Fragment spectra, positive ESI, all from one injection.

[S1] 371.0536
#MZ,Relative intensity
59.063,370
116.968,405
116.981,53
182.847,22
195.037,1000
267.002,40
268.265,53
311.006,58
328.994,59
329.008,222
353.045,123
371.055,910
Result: Reads as metal adduct ion. This scan alone may not settle the call. Confidence 0.73. RT = 3.4 min

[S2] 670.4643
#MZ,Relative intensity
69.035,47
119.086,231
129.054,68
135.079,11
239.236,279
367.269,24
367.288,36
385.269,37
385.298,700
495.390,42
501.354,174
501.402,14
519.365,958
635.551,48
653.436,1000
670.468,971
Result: Ion formula probably C40H64NO7+. Confidence 0.62. RT = 5.2 min.
Peak formulas, by exact mass: 119.086 = C9H11+ | 129.054 = C6H9O3+ | 239.236 = C16H31O+ | 519.365 = C31H51O6+ (loss of C9H13NO) | 670.468 = precursor

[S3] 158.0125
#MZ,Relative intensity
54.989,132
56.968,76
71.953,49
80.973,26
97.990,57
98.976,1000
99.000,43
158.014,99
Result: Reads as inorganic or metal-containing ion. Confidence 0.80. RT = 5.1 min

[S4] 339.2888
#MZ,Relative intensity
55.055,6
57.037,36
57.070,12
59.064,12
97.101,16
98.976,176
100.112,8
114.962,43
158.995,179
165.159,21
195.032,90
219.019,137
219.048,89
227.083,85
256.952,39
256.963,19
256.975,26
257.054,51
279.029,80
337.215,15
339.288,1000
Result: Ion formula probably C21H39O3+. Another ion of the same compound would help confirm this. RT = 3.2 min

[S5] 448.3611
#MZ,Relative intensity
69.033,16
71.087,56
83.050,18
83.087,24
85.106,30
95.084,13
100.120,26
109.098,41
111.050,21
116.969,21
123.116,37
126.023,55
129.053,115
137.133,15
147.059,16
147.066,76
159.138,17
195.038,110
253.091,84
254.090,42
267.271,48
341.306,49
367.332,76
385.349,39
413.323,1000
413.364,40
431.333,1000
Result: Ion formula C24H50NO6+; adduct and structure open. This scan alone may not settle the call. RT = 3.4 min

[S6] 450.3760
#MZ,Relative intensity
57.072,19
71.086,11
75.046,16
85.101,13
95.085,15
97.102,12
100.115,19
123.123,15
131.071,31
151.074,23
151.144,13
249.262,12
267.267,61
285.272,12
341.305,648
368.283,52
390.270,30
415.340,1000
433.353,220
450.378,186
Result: Tentatively 3-(2,3-Dihydroxypropoxy)-2-hydroxypropyl stearate, CCCCCCCCCCCCCCCCCC(=O)OCC(O)COCC(O)CO or a related isomer (C24H48O6, [M+NH4]+). Confidence 0.65. RT = 3.3 min.
Peak formulas, by exact mass: 341.305 = C21H41O3+ (loss of C3H11NO3) | 415.340 = C24H47O5+ (loss of H2O + NH3) | 433.353 = C24H49O6+ (loss of NH3) | 450.378 = precursor
Ranked candidates for C24H48O6 [M+NH4]+: 3-(2,3-Dihydroxypropoxy)-2-hydroxypropyl stearate, CCCCCCCCCCCCCCCCCC(=O)OCC(O)COCC(O)CO (0.65) | CC(C)CCCCCCCCCCCCCCC(=O)OCC(O)COCC(O)CO (0.09) | CCCCCCCCCCCCCCCCCC(=O)OC(CO)COCC(O)CO (0.04) | [2-(2,3-dihydroxypropoxy)-3-hydroxypropyl] octadecanoate, CCCCCCCCCCCCCCCCCC(=O)OCC(CO)OCC(O)CO (0.04) | other (0.18)

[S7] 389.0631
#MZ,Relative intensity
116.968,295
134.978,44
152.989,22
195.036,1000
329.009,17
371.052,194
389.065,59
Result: The ion at 195.036 would be the monomer if this is a proton-bound dimer. RT = 4.5 min

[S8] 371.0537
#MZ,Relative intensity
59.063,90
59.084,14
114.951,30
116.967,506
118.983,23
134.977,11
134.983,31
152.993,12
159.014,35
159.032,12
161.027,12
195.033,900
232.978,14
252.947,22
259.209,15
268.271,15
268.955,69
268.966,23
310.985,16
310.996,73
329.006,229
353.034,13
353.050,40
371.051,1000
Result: Reads as metal adduct ion. Confidence 0.78. RT = 5.3 min

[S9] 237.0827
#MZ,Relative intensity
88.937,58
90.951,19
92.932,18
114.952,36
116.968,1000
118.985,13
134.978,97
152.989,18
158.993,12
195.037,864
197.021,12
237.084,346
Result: Probably not a sample metabolite as such: calcium adduct ion, CaC8H21O3S+. Confidence 0.93. RT = 3.2 min

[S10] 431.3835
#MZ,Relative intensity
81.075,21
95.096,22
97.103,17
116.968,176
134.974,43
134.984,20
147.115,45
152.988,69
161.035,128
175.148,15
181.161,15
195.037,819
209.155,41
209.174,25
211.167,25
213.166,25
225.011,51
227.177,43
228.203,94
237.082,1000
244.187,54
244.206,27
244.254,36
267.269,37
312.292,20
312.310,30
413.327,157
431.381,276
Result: Ion formula probably C29H51O2+. This spectrum alone may not be enough to confirm it. Some main peaks are unassigned, so the spectrum may be mixed. RT = 3.4 min

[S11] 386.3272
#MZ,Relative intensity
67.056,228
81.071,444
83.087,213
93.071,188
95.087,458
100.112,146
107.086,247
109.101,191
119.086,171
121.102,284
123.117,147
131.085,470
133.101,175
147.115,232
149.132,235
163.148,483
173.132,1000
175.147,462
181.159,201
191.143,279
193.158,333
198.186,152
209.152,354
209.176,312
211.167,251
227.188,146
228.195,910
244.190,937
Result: Low-mass fragments fit 123.117 C9H15+, 121.102 C9H13+, 119.086 C9H11+, 109.101 C8H13+, 107.086 C8H11+, 100.112 C6H14N+, 95.087 C7H11+, 93.071 C7H9+, 83.087 C6H11+, 81.071 C6H9+. Formula candidates: C22H44NO4+, score 0.27. RT = 3.2 min

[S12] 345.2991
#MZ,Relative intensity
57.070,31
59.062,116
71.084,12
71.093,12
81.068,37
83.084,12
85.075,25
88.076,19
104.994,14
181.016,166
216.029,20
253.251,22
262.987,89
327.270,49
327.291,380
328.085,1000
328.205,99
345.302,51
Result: Ion formula C20H41O4+; adduct and structure open. This scan alone may not settle the call. Some main peaks are unassigned, so the spectrum may be mixed. RT = 3.4 min

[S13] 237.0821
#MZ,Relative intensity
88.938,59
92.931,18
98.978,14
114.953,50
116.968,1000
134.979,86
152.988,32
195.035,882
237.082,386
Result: Probably not a sample metabolite as such: calcium adduct ion, CaC8H21O3S+. Confidence 0.93. RT = 5.3 min

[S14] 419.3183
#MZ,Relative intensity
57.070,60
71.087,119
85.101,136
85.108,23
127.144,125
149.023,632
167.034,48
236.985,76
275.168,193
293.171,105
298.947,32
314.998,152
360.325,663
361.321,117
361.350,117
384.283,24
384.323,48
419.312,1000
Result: Low-mass fragments fit 85.101 C6H13+, 71.087 C5H11+, 57.070 C4H9+. RT = 4.6 min

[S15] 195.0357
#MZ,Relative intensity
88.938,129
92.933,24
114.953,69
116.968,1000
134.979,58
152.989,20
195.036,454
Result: Reads as inorganic or metal-containing ion. Confidence 0.80. RT = 4.1 min

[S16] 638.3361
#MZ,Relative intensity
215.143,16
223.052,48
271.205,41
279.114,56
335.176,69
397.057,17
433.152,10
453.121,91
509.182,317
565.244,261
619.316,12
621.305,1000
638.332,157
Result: Ion formula probably C33H54NO7P2+. Another ion of the same compound would help confirm this. RT = 4.9 min

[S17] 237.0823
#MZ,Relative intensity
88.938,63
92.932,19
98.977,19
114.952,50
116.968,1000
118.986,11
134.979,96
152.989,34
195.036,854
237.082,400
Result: Probably not a sample metabolite as such: calcium adduct ion, CaC8H21O3S+. Confidence 0.93. RT = 4.2 min

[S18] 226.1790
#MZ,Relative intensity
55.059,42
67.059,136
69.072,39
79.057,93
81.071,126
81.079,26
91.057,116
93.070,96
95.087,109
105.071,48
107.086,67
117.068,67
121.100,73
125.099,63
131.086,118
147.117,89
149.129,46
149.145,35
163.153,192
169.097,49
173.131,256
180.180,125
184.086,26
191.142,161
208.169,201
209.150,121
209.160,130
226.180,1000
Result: Ion formula C13H24NO2+; adduct and structure open. This scan alone may not settle the call. RT = 3.4 min

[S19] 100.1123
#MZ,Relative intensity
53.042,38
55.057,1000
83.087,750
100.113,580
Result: Ion formula C6H14N+; adduct and structure open. RT = 4.4 min

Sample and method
Sample origin: Mus musculus
This injection: time: 36 weeks of age; material: sciatic nerve; strain: BKS (C57BLKS/J); genotype: db/+ heterozygote; treatment: high-fat diet (54% kcal lard); method: QTOF positive mode
Study: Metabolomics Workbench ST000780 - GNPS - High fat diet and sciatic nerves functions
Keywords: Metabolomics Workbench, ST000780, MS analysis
